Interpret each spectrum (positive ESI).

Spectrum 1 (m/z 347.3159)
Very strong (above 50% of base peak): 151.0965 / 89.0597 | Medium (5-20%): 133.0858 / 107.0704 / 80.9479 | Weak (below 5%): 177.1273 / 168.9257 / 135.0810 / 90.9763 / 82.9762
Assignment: Likely 2-[2-(2-tetradecoxyethoxy)ethoxy]ethanol, CCCCCCCCCCCCCCOCCOCCOCCO or a close isomer (C20H42O4, [M+H]+). Likely class: Organooxygen compounds. RT 6.8 min.
Fragment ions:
107.0704 = C4H11O3+
151.0965 = C6H15O4+
Ranked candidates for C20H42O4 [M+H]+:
2-[2-(2-tetradecoxyethoxy)ethoxy]ethanol, CCCCCCCCCCCCCCOCCOCCOCCO 0.74
something else 0.26

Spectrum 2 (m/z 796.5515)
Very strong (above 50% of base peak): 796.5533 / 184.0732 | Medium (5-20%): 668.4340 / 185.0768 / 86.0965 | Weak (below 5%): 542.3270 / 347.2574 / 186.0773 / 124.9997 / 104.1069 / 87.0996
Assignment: C44H79NO9P+; most likely C44H78NO9P as [M+H]+. No structure assigned. RT 6.9 min.
Fragment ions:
86.0965 = C5H12N+
124.9997 = C2H6O4P+
184.0732 = C5H15NO4P+
796.5533 = C44H79NO9P+ precursor

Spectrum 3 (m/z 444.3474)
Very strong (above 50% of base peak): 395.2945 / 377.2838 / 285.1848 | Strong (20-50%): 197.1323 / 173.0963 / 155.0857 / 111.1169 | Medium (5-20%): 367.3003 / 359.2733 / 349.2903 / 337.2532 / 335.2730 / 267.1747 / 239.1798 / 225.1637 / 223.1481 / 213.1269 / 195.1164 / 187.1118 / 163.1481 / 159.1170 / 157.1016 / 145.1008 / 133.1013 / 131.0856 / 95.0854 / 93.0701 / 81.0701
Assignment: Best ion formula, uncertain: C28H46NO3+. RT 7.0 min.
Fragment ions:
81.0701 = C6H9+
93.0701 = C7H9+
95.0854 = C7H11+
111.1169 = C8H15+
131.0856 = C10H11+
133.1013 = C10H13+
145.1008 = C11H13+
155.0857 = C12H11+
157.1016 = C12H13+
159.1170 = C12H15+
163.1481 = C12H19+
173.0963 = C12H13O+
187.1118 = C13H15O+
195.1164 = C15H15+
197.1323 = C15H17+
213.1269 = C15H17O+
223.1481 = C17H19+
225.1637 = C17H21+
239.1798 = C18H23+
285.1848 = C19H25O2+
335.2730 = C25H35+
349.2903 = C26H37+ (loss of C2H9NO3)
359.2733 = C27H35+ (loss of CH11NO3)
367.3003 = C26H39O+ (loss of C2H7NO2)
377.2838 = C27H37O+ (loss of CH9NO2)
395.2945 = C27H39O2+ (loss of CH7NO)

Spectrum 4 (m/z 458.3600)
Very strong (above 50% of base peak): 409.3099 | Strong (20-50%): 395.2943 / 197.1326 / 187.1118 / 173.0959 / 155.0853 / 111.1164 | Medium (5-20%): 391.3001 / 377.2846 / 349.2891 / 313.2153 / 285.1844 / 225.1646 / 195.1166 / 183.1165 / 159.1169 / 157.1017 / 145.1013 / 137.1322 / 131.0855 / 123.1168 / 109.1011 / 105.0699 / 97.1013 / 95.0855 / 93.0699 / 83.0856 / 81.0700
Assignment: C29H48NO3+; most likely C29H44O3 as [M+NH4]+. No structure assigned. RT 7.0 min.
Fragment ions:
81.0700 = C6H9+
83.0856 = C6H11+
93.0699 = C7H9+
95.0855 = C7H11+
97.1013 = C7H13+
105.0699 = C8H9+
109.1011 = C8H13+
111.1164 = C8H15+
123.1168 = C9H15+
131.0855 = C10H11+
137.1322 = C10H17+
145.1013 = C11H13+
155.0853 = C12H11+
157.1017 = C12H13+
159.1169 = C12H15+
173.0959 = C12H13O+
183.1165 = C14H15+
187.1118 = C13H15O+
195.1166 = C15H15+
197.1326 = C15H17+
225.1646 = C17H21+
285.1844 = C19H25O2+
313.2153 = C21H29O2+
349.2891 = C26H37+
377.2846 = C27H37O+ (loss of C2H11NO2)
391.3001 = C28H39O+ (loss of CH9NO2)
395.2943 = C27H39O2+ (loss of C2H9NO)
409.3099 = C28H41O2+ (loss of CH7NO)

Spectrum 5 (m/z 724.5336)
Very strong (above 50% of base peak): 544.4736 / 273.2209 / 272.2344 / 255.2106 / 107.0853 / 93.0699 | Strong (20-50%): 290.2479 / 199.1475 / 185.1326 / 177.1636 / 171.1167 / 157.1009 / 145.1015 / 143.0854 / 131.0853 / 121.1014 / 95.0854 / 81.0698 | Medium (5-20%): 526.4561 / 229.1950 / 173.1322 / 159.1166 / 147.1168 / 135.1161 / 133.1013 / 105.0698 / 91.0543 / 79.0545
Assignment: Small ions: 173.1322 C13H17+, 171.1167 C13H15+, 159.1166 C12H15+, 157.1009 C12H13+, 147.1168 C11H15+, 145.1015 C11H13+, 143.0854 C11H11+, 133.1013 C10H13+, 131.0853 C10H11+, 121.1014 C9H13+, 107.0853 C8H11+, 105.0698 C8H9+, 95.0854 C7H11+, 93.0699 C7H9+, 91.0543 C7H7+, 81.0698 C6H9+, 79.0545 C6H7+. Possible markers: 91.0543 (benzyl or tropylium). Formula candidates: C41H74NO9+ 0.29. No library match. RT 7.1 min.

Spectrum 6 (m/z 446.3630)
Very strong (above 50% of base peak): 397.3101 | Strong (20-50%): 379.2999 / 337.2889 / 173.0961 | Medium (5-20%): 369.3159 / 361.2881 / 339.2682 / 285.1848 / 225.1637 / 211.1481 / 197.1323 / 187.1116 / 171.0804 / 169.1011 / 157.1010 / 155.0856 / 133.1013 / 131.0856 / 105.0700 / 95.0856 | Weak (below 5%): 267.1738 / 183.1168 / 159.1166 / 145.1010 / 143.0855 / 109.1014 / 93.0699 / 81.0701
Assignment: Best ion formula, uncertain: C28H48NO3+. RT 7.4 min.
Fragment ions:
81.0701 = C6H9+
95.0856 = C7H11+
105.0700 = C8H9+
131.0856 = C10H11+
133.1013 = C10H13+
143.0855 = C11H11+
145.1010 = C11H13+
155.0856 = C12H11+
157.1010 = C12H13+
159.1166 = C12H15+
169.1011 = C13H13+
171.0804 = C12H11O+
173.0961 = C12H13O+
183.1168 = C14H15+
187.1116 = C13H15O+
197.1323 = C15H17+
211.1481 = C16H19+
225.1637 = C17H21+
337.2889 = C25H37+
361.2881 = C27H37+ (loss of CH11NO3)
369.3159 = C26H41O+ (loss of C2H7NO2)
379.2999 = C27H39O+ (loss of CH9NO2)
397.3101 = C27H41O2+ (loss of CH7NO)

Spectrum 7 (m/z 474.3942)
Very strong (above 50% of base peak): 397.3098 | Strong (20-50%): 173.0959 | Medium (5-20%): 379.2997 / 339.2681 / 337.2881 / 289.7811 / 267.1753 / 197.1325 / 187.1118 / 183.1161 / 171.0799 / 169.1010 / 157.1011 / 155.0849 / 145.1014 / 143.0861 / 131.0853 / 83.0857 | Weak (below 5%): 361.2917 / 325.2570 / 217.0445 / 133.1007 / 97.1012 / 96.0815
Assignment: Best ion formula, uncertain: C30H52NO3+. RT 7.4 min.
Fragment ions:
83.0857 = C6H11+
96.0815 = C6H10N+
97.1012 = C7H13+
131.0853 = C10H11+
133.1007 = C10H13+
143.0861 = C11H11+
145.1014 = C11H13+
155.0849 = C12H11+
157.1011 = C12H13+
169.1010 = C13H13+
171.0799 = C12H11O+
173.0959 = C12H13O+
183.1161 = C14H15+
187.1118 = C13H15O+
197.1325 = C15H17+
379.2997 = C27H39O+ (loss of C3H13NO2)
397.3098 = C27H41O2+ (loss of C3H11NO)

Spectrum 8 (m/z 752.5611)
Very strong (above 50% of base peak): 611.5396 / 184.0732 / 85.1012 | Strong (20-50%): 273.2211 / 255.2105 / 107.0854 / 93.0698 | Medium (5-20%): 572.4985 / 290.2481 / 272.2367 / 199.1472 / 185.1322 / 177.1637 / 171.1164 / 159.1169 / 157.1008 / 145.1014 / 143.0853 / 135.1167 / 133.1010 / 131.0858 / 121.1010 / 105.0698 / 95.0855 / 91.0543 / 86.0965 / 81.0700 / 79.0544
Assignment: Best ion formula, uncertain: C43H79NO7P+. RT 7.5 min.
Fragment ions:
79.0544 = C6H7+
81.0700 = C6H9+
85.1012 = C6H13+
86.0965 = C5H12N+
91.0543 = C7H7+
93.0698 = C7H9+
95.0855 = C7H11+
105.0698 = C8H9+
107.0854 = C8H11+
121.1010 = C9H13+
131.0858 = C10H11+
133.1010 = C10H13+
135.1167 = C10H15+
143.0853 = C11H11+
145.1014 = C11H13+
157.1008 = C12H13+
159.1169 = C12H15+
171.1164 = C13H15+
177.1637 = C13H21+
184.0732 = C5H15NO4P+
185.1322 = C14H17+
199.1472 = C15H19+
255.2105 = C19H27+
272.2367 = C19H30N+
273.2211 = C19H29O+
290.2481 = C19H32NO+
611.5396 = C41H71O3+

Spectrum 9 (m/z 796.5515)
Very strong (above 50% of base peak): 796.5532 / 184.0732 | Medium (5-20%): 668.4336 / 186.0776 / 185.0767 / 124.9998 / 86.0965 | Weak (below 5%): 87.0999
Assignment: C44H79NO9P+; most likely C44H78NO9P as [M+H]+. No structure assigned. Likely class: Glycerophospholipids. RT 7.5 min.
Fragment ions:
86.0965 = C5H12N+
124.9998 = C2H6O4P+
184.0732 = C5H15NO4P+
796.5532 = C44H79NO9P+ precursor

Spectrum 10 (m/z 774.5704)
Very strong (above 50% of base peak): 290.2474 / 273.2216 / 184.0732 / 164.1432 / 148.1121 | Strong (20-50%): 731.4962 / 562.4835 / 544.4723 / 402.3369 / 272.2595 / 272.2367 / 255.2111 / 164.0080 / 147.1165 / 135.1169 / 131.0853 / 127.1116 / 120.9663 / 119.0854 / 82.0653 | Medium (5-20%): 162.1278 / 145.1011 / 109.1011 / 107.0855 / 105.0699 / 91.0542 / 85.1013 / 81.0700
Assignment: Small ions: 164.1432 C11H18N+, 162.1278 C11H16N+, 148.1121 C10H14N+, 147.1165 C11H15+, 145.1011 C11H13+, 135.1169 C10H15+, 131.0853 C10H11+, 119.0854 C9H11+, 109.1011 C8H13+, 107.0855 C8H11+, 105.0699 C8H9+, 91.0542 C7H7+, 85.1013 C6H13+, 82.0653 C5H8N+, 81.0700 C6H9+. Possible markers: 91.0542 (benzyl or tropylium). Formula: undetermined. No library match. RT 7.5 min.

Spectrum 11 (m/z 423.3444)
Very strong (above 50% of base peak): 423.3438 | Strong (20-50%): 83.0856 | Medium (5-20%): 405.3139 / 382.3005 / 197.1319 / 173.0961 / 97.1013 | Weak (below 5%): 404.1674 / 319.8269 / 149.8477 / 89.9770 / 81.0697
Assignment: Small ions: 97.1013 C7H13+, 83.0856 C6H11+, 81.0697 C6H9+. Formula: undetermined. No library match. RT 7.9 min.

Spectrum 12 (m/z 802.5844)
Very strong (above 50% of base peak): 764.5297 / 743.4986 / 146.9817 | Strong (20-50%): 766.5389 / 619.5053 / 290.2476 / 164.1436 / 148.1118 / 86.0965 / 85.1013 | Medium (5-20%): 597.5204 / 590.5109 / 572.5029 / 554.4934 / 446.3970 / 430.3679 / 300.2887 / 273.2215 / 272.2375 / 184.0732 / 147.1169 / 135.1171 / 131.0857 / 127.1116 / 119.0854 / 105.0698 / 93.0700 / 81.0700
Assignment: Small ions: 164.1436 C11H18N+, 148.1118 C10H14N+, 147.1169 C11H15+, 135.1171 C10H15+, 131.0857 C10H11+, 119.0854 C9H11+, 105.0698 C8H9+, 93.0700 C7H9+, 86.0965 C5H12N+, 85.1013 C6H13+, 81.0700 C6H9+. Formula: undetermined. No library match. RT 8.0 min.

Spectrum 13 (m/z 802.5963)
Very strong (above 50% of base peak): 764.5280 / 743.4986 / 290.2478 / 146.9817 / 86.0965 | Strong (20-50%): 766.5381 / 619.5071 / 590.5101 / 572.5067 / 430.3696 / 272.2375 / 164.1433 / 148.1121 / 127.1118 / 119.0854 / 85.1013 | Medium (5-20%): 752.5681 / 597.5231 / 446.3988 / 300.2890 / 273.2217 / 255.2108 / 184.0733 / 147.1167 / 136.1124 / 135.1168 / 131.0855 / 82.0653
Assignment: Small ions: 164.1433 C11H18N+, 148.1121 C10H14N+, 147.1167 C11H15+, 136.1124 C9H14N+, 135.1168 C10H15+, 131.0855 C10H11+, 119.0854 C9H11+, 86.0965 C5H12N+, 85.1013 C6H13+, 82.0653 C5H8N+. Formula: undetermined. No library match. RT 8.0 min.

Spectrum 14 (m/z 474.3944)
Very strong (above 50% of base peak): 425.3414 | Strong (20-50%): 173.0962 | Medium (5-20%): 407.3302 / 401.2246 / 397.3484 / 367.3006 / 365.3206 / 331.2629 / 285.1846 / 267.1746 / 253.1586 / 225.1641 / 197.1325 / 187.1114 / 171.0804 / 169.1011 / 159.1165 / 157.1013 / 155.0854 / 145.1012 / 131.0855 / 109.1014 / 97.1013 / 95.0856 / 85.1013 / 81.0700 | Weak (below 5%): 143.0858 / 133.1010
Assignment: Best ion formula, uncertain: C30H52NO3+. RT 8.2 min.
Fragment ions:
81.0700 = C6H9+
85.1013 = C6H13+
95.0856 = C7H11+
97.1013 = C7H13+
109.1014 = C8H13+
131.0855 = C10H11+
133.1010 = C10H13+
143.0858 = C11H11+
145.1012 = C11H13+
155.0854 = C12H11+
157.1013 = C12H13+
159.1165 = C12H15+
169.1011 = C13H13+
171.0804 = C12H11O+
173.0962 = C12H13O+
187.1114 = C13H15O+
197.1325 = C15H17+
225.1641 = C17H21+
253.1586 = C18H21O+
331.2629 = C22H35O2+
365.3206 = C27H41+
397.3484 = C28H45O+ (loss of C2H7NO2)
407.3302 = C29H43O+ (loss of CH9NO2)
425.3414 = C29H45O2+ (loss of CH7NO)

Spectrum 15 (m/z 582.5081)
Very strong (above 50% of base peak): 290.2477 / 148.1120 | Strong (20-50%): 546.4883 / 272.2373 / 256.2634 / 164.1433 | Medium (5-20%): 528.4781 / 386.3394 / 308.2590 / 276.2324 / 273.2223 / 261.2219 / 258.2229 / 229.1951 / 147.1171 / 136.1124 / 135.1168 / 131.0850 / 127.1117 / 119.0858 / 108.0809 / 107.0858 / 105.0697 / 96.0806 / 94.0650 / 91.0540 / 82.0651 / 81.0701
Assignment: A weak lead: Cer 35:2;O4, C35H67NO5, [M+H]+. RT 8.3 min.
Fragment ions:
81.0701 = C6H9+
82.0651 = C5H8N+
91.0540 = C7H7+
94.0650 = C6H8N+
96.0806 = C6H10N+
105.0697 = C8H9+
107.0858 = C8H11+
108.0809 = C7H10N+
119.0858 = C9H11+
127.1117 = C8H15O+
131.0850 = C10H11+
135.1168 = C10H15+
136.1124 = C9H14N+
147.1171 = C11H15+
148.1120 = C10H14N+
164.1433 = C11H18N+
229.1951 = C17H25+
256.2634 = C16H34NO+
258.2229 = C18H28N+
261.2219 = C18H29O+
272.2373 = C19H30N+
273.2223 = C19H29O+
276.2324 = C18H30NO+
290.2477 = C19H32NO+
308.2590 = C19H34NO2+
528.4781 = C35H62NO2+ (loss of 3 H2O)
546.4883 = C35H64NO3+ (loss of 2 H2O)

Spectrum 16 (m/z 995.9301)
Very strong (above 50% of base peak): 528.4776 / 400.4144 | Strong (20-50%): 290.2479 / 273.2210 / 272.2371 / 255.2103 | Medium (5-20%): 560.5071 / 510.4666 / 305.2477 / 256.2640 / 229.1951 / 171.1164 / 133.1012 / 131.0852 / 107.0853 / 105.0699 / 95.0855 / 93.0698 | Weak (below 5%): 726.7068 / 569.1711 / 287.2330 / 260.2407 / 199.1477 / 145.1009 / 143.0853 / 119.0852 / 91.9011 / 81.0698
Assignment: Small ions: 171.1164 C13H15+, 133.1012 C10H13+, 131.0852 C10H11+, 107.0853 C8H11+, 105.0699 C8H9+, 95.0855 C7H11+, 93.0698 C7H9+. Formula: undetermined. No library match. RT 8.4 min.

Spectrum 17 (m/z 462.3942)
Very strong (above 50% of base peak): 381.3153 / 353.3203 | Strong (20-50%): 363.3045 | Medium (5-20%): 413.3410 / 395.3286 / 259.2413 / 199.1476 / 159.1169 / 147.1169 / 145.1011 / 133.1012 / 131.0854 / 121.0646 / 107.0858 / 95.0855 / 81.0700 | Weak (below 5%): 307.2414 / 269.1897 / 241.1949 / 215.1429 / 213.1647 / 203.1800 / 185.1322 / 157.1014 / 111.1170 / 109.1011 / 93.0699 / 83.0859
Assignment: Best ion formula, uncertain: C29H52NO3+. RT 9.4 min.
Fragment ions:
81.0700 = C6H9+
95.0855 = C7H11+
107.0858 = C8H11+
109.1011 = C8H13+
121.0646 = C8H9O+
131.0854 = C10H11+
133.1012 = C10H13+
145.1011 = C11H13+
147.1169 = C11H15+
157.1014 = C12H13+
159.1169 = C12H15+
185.1322 = C14H17+
199.1476 = C15H19+
241.1949 = C18H25+
259.2413 = C19H31+
353.3203 = C26H41+
363.3045 = C27H39+ (loss of C2H13NO3)
381.3153 = C27H41O+ (loss of C2H11NO2)
395.3286 = C28H43O+ (loss of CH9NO2)
413.3410 = C28H45O2+ (loss of CH7NO)

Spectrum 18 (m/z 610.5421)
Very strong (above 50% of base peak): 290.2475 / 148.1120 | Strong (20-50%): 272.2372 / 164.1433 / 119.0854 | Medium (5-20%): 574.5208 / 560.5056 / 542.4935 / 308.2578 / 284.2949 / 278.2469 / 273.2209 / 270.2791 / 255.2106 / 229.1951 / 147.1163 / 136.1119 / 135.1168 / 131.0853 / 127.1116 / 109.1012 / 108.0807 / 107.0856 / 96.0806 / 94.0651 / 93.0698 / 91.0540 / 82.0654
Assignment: Best ion formula, uncertain: C37H72NO5+. RT 9.4 min.
Fragment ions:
82.0654 = C5H8N+
91.0540 = C7H7+
93.0698 = C7H9+
94.0651 = C6H8N+
96.0806 = C6H10N+
107.0856 = C8H11+
108.0807 = C7H10N+
109.1012 = C8H13+
119.0854 = C9H11+
127.1116 = C8H15O+
131.0853 = C10H11+
135.1168 = C10H15+
136.1119 = C9H14N+
147.1163 = C11H15+
148.1120 = C10H14N+
164.1433 = C11H18N+
229.1951 = C17H25+
255.2106 = C19H27+
270.2791 = C17H36NO+
272.2372 = C19H30N+
273.2209 = C19H29O+
278.2469 = C18H32NO+
284.2949 = C18H38NO+
290.2475 = C19H32NO+
308.2578 = C19H34NO2+
542.4935 = C36H64NO2+ (loss of CH8O3)
560.5056 = C36H66NO3+ (loss of CH6O2)
574.5208 = C37H68NO3+ (loss of 2 H2O)

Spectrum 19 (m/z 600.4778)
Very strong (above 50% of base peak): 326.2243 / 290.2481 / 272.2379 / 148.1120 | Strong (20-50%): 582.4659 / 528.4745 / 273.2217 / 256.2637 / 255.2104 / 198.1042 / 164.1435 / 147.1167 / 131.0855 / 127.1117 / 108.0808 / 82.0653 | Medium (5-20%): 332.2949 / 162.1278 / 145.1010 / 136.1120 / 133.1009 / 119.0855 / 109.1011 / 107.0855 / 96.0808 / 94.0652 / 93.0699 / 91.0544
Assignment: Precursor loses H2O to 582.4659. Formula candidates: C41H62NO2+ 0.77; C34H67NO5P+ 0.17. Top candidate: [M+H]+ of C41H61NO2. If C41H62NO2+: fragments: 582.4659 C41H60NO+, 332.2949 C22H38NO+, 290.2481 C19H32NO+, 273.2217 C19H29O+, 272.2379 C19H30N+, 256.2637 C16H34NO+, 255.2104 C19H27+, 164.1435 C11H18N+, 162.1278 C11H16N+, 148.1120 C10H14N+, 147.1167 C11H15+, 145.1010 C11H13+, 136.1120 C9H14N+, 133.1009 C10H13+, 131.0855 C10H11+, 127.1117 C8H15O+, 119.0855 C9H11+, 109.1011 C8H13+, 108.0808 C7H10N+, 107.0855 C8H11+, 96.0808 C6H10N+, 94.0652 C6H8N+, 93.0699 C7H9+, 91.0544 C7H7+, 82.0653 C5H8N+. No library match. RT 9.7 min.

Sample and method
Organism: Tunicata
Instrument: 6545 Q-TOF LC/MS
Preparation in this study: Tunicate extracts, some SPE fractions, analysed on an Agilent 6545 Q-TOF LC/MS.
Material: tunicate
Method: Agilent 6545 Q-TOF LC/MS
Dataset: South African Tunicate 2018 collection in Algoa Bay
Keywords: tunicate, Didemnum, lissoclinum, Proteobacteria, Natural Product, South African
